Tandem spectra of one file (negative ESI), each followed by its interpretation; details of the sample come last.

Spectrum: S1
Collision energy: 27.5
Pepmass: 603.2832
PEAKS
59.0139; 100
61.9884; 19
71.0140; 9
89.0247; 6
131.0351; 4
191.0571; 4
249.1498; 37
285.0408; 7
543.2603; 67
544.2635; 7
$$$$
Tentative composition C32H43O11-.
Fragment ions: m/z 59.0139 C2H3O2-; m/z 71.0140 C3H3O2-; m/z 89.0247 C3H5O3-; m/z 191.0571 C7H11O6-; m/z 249.1498 C15H21O3-; m/z 285.0408 C15H9O6-; m/z 543.2603 C30H39O9-

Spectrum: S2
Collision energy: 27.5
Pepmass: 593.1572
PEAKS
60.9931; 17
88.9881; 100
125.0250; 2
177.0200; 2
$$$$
Candidate ion formulas, none certain: C20H33O20- 0.85; C33H25N2O9- 0.12. If C20H33O20-: fragment formulas: 88.9881 C2HO4-, 60.9931 CHO3-.

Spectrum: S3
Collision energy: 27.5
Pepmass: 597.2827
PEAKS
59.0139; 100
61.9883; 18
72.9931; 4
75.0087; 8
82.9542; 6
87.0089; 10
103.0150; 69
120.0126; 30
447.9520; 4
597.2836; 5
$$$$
Candidate ion formulas, none certain: C33H45N2O4S2- 0.69. If C33H45N2O4S2-: main product ions: 120.0126 C3H6NO2S-, 103.0150 C2H3N2O3-, 87.0089 C3H3O3-, 75.0087 C2H3O3-, 72.9931 C2HO3-, 59.0139 C2H3O2-.

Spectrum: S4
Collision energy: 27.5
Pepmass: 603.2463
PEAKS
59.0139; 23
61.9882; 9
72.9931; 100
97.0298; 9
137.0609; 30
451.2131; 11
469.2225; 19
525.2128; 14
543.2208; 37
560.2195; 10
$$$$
Low-mass fragments fit 97.0298 C5H5O2-, 72.9931 C2HO3-, 59.0139 C2H3O2-.

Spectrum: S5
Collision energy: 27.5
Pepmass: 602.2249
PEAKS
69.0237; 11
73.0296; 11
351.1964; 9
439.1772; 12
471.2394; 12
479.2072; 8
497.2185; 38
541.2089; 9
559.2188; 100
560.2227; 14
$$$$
Losses from the precursor: HNCO to 559.2188. Candidate ion formulas, none certain: C30H36NO12- 0.68; C31H40NO7S2- 0.15. The first would be C30H37NO12 as [M-H]-. If C30H36NO12-: peaks explained: 559.2188 C29H35O11-, 541.2089 C29H33O10-, 497.2185 C28H33O8-, 479.2072 C28H31O7-, 471.2394 C27H35O7-, 439.1772 C25H27O7-, 351.1964 C23H27O3-, 73.0296 C3H5O2-.

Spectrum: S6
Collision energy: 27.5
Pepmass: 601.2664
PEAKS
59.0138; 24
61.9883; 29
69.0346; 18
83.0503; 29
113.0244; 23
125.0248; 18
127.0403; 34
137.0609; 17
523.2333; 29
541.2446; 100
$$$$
Tentative composition C32H41O11-.
Fragment ions: m/z 59.0138 C2H3O2-; m/z 69.0346 C4H5O-; m/z 83.0503 C5H7O-; m/z 113.0244 C5H5O3-; m/z 125.0248 C6H5O3-; m/z 127.0403 C6H7O3-; m/z 137.0609 C8H9O2-; m/z 523.2333 C30H35O8-; m/z 541.2446 C30H37O9-

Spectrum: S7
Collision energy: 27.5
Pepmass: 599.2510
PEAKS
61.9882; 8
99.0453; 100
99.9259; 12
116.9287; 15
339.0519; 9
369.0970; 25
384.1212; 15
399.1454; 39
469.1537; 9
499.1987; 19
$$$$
Low-mass fragments fit 99.0453 C5H7O2-. Candidate ion formulas, none certain: C33H35N4O7- 0.19.

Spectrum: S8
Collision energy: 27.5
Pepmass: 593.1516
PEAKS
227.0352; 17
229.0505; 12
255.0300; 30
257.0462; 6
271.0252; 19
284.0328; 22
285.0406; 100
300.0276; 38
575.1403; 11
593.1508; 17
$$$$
[M-H]- of C27H30O15; a weak lead is kaempferol-3-O-rutinoside, CC1OC(OCC2OC(Oc3c(-c4ccc(O)cc4)oc4cc(O)cc(O)c4c3=O)C(O)C(O)C2O)C(O)C(O)C1O or something close to it.
Fragment ions: m/z 227.0352 C13H7O4-; m/z 229.0505 C13H9O4-; m/z 257.0462 C14H9O5-; m/z 284.0328 C15H8O6-•; m/z 285.0406 C15H9O6-; m/z 300.0276 C15H8O7-•; m/z 575.1403 C27H27O14-; m/z 593.1508 C27H29O15- precursor
Structure candidates for C27H30O15 [M-H]-, most likely first: 64% kaempferol-3-O-rutinoside, CC1OC(OCC2OC(Oc3c(-c4ccc(O)cc4)oc4cc(O)cc(O)c4c3=O)C(O)C(O)C2O)C(O)C(O)C1O; 3% Kaempferol-3-O-glucoside-3''-rhamnoside, CC1OC(OC2C(O)C(CO)OC(Oc3c(-c4ccc(O)cc4)oc4cc(O)cc(O)c4c3=O)C2O)C(O)C(O)C1O; 3% Kaempferol-7-O-neohesperidoside, CC1OC(OC2C(Oc3c(-c4ccc(O)cc4)oc4cc(O)cc(O)c4c3=O)OC(CO)C(O)C2O)C(O)C(O)C1O; 30% other

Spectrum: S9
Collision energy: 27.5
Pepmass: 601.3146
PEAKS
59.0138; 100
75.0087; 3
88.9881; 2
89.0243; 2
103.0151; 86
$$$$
Low-mass fragments fit 59.0138 C2H3O2-. Candidate ion formulas, none certain: C32H45N2O9- 0.10.

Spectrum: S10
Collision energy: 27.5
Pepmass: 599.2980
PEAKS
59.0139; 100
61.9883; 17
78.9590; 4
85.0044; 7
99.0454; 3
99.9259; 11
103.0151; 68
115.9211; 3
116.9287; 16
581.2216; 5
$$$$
Low-mass fragments fit 59.0139 C2H3O2-. Candidate ion formulas, none certain: C32H43N2O9- 0.46.

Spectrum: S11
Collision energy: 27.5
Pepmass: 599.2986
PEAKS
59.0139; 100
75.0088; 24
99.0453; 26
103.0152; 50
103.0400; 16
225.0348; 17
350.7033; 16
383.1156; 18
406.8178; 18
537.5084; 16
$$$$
Low-mass fragments fit 103.0400 C4H7O3-, 99.0453 C5H7O2-, 75.0088 C2H3O3-, 59.0139 C2H3O2-.

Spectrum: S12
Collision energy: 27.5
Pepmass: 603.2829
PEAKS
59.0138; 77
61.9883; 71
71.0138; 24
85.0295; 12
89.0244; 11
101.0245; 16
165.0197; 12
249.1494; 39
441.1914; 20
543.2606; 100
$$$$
Tentative composition C32H43O11-.
Fragment ions: m/z 59.0138 C2H3O2-; m/z 71.0138 C3H3O2-; m/z 85.0295 C4H5O2-; m/z 89.0244 C3H5O3-; m/z 101.0245 C4H5O3-; m/z 165.0197 C8H5O4-; m/z 249.1494 C15H21O3-; m/z 441.1914 C25H29O7-; m/z 543.2606 C30H39O9-

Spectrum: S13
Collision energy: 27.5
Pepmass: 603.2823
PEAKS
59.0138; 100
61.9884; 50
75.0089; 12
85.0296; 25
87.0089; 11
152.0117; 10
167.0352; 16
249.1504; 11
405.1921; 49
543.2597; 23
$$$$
Low-mass fragments fit 87.0089 C3H3O3-, 85.0296 C4H5O2-, 75.0089 C2H3O3-, 59.0138 C2H3O2-.

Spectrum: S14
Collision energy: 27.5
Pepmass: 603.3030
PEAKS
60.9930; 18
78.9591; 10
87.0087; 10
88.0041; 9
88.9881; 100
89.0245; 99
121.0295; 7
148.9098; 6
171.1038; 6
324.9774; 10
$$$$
Low-mass fragments fit 89.0245 C3H5O3-, 87.0087 C3H3O3-.

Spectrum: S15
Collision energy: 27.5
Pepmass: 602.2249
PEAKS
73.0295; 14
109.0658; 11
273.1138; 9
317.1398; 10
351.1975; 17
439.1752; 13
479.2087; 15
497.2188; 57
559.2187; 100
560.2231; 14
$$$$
Losses from the precursor: HNCO to 559.2187. Low-mass fragments fit 109.0658 C7H9O-, 73.0295 C3H5O2-.

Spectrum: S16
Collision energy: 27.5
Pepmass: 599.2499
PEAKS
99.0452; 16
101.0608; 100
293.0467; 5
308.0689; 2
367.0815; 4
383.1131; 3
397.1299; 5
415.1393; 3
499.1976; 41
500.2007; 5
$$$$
Tentative composition C32H39O11-.
Fragment ions: m/z 99.0452 C5H7O2-; m/z 101.0608 C5H9O2-; m/z 293.0467 C17H9O5-; m/z 397.1299 C22H21O7-; m/z 499.1976 C27H31O9-

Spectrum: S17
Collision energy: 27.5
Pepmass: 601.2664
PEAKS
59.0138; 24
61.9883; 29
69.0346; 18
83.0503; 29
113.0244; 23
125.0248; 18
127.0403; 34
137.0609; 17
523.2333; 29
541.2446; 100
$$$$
Tentative composition C32H41O11-.
Fragment ions: m/z 59.0138 C2H3O2-; m/z 69.0346 C4H5O-; m/z 83.0503 C5H7O-; m/z 113.0244 C5H5O3-; m/z 125.0248 C6H5O3-; m/z 127.0403 C6H7O3-; m/z 137.0609 C8H9O2-; m/z 523.2333 C30H35O8-; m/z 541.2446 C30H37O9-

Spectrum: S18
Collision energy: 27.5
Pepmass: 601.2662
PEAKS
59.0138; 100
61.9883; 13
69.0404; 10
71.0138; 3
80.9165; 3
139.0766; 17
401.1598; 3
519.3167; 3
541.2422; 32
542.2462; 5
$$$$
Tentative composition C32H41O11-.
Fragment ions: m/z 59.0138 C2H3O2-; m/z 139.0766 C8H11O2-

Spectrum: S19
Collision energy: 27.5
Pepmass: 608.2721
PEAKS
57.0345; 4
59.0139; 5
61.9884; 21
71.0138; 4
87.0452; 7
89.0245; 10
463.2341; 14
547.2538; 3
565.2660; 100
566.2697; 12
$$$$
Losses from the precursor: HNCO to 565.2660. Candidate ion formulas, none certain: C30H42NO12- 0.67. If C30H42NO12-: fragment formulas: 565.2660 C29H41O11-, 463.2341 C25H35O8-, 89.0245 C3H5O3-, 87.0452 C4H7O2-, 59.0139 C2H3O2-, 57.0345 C3H5O-.

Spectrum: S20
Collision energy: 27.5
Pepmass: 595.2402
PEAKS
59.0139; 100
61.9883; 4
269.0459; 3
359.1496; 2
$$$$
Tentative composition C29H39O13-.
Fragment ions: m/z 59.0139 C2H3O2-

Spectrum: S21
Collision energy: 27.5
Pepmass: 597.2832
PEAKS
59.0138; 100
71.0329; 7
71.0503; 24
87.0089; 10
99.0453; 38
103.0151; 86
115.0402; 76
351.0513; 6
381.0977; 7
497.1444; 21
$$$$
Low-mass fragments fit 115.0402 C5H7O3-, 99.0453 C5H7O2-, 87.0089 C3H3O3-, 71.0503 C4H7O-, 59.0138 C2H3O2-.

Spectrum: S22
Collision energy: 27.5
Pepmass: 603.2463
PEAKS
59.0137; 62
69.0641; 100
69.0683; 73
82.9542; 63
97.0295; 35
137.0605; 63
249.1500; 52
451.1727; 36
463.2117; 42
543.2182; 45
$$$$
Low-mass fragments fit 97.0295 C5H5O2-, 59.0137 C2H3O2-.

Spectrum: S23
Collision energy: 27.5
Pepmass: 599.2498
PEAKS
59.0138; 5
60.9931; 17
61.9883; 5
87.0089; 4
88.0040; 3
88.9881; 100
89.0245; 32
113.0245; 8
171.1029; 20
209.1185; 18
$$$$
Tentative composition C32H39O11-.
Fragment ions: m/z 59.0138 C2H3O2-; m/z 60.9931 CHO3-; m/z 87.0089 C3H3O3-; m/z 88.9881 C2HO4-; m/z 89.0245 C3H5O3-; m/z 113.0245 C5H5O3-; m/z 171.1029 C9H15O3-; m/z 209.1185 C12H17O3-

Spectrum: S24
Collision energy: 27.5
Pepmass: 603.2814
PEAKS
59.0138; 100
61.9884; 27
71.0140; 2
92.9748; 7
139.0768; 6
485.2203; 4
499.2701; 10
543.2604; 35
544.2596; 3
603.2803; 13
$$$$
Tentative composition C32H43O11-.
Fragment ions: m/z 59.0138 C2H3O2-; m/z 139.0768 C8H11O2-; m/z 485.2203 C27H33O8-; m/z 499.2701 C29H39O7-; m/z 543.2604 C30H39O9-; m/z 603.2803 C32H43O11- precursor

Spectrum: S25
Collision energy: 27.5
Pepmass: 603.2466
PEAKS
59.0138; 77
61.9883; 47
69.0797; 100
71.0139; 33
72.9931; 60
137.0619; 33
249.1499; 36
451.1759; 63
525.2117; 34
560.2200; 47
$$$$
Low-mass fragments fit 72.9931 C2HO3-, 71.0139 C3H3O2-, 59.0138 C2H3O2-.

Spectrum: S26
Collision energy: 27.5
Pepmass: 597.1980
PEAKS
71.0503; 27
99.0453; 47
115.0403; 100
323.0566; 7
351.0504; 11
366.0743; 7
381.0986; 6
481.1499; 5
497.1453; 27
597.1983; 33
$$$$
Tentative composition C31H33O12-.
Fragment ions: m/z 71.0503 C4H7O-; m/z 99.0453 C5H7O2-; m/z 115.0403 C5H7O3-; m/z 323.0566 C18H11O6-; m/z 381.0986 C21H17O7-; m/z 481.1499 C26H25O9-; m/z 497.1453 C26H25O10-; m/z 597.1983 C31H33O12- precursor

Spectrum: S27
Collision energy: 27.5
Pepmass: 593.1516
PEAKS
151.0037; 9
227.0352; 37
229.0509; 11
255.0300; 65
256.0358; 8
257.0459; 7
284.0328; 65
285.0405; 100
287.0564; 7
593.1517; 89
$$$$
[M-H]- of C27H30O15; a weak lead is kaempferol-3-O-rutinoside, CC1OC(OCC2OC(Oc3c(-c4ccc(O)cc4)oc4cc(O)cc(O)c4c3=O)C(O)C(O)C2O)C(O)C(O)C1O or something close to it. Likely class: Flavonoids.
Fragment ions: m/z 227.0352 C13H7O4-; m/z 229.0509 C13H9O4-; m/z 257.0459 C14H9O5-; m/z 284.0328 C15H8O6-•; m/z 285.0405 C15H9O6-; m/z 287.0564 C15H11O6-; m/z 593.1517 C27H29O15- precursor
Structure candidates for C27H30O15 [M-H]-, most likely first: 67% kaempferol-3-O-rutinoside, CC1OC(OCC2OC(Oc3c(-c4ccc(O)cc4)oc4cc(O)cc(O)c4c3=O)C(O)C(O)C2O)C(O)C(O)C1O; 3% Kaempferol-3-O-glucoside-3''-rhamnoside, CC1OC(OC2C(O)C(CO)OC(Oc3c(-c4ccc(O)cc4)oc4cc(O)cc(O)c4c3=O)C2O)C(O)C(O)C1O; 3% Kaempferol-7-O-neohesperidoside, CC1OC(OC2C(Oc3c(-c4ccc(O)cc4)oc4cc(O)cc(O)c4c3=O)OC(CO)C(O)C2O)C(O)C(O)C1O; 27% other

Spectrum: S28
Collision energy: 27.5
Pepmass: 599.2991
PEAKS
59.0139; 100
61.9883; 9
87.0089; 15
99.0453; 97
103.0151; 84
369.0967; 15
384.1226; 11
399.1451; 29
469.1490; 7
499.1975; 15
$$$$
Low-mass fragments fit 99.0453 C5H7O2-, 87.0089 C3H3O3-, 59.0139 C2H3O2-.

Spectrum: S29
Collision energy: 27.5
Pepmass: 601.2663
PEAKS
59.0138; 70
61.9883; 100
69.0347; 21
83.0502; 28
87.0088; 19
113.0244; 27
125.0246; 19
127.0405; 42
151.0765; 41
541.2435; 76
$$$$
Tentative composition C32H41O11-.
Fragment ions: m/z 59.0138 C2H3O2-; m/z 69.0347 C4H5O-; m/z 83.0502 C5H7O-; m/z 87.0088 C3H3O3-; m/z 113.0244 C5H5O3-; m/z 125.0246 C6H5O3-; m/z 127.0405 C6H7O3-; m/z 151.0765 C9H11O2-

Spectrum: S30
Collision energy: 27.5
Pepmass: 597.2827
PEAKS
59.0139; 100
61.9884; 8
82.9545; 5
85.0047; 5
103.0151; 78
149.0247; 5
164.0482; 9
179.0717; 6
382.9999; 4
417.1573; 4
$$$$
Low-mass fragments fit 59.0139 C2H3O2-. Candidate ion formulas, none certain: C32H41N2O9- 0.22.

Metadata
Source given for the study: Schisandra chinensis
Instrument: Q Exactive
Study: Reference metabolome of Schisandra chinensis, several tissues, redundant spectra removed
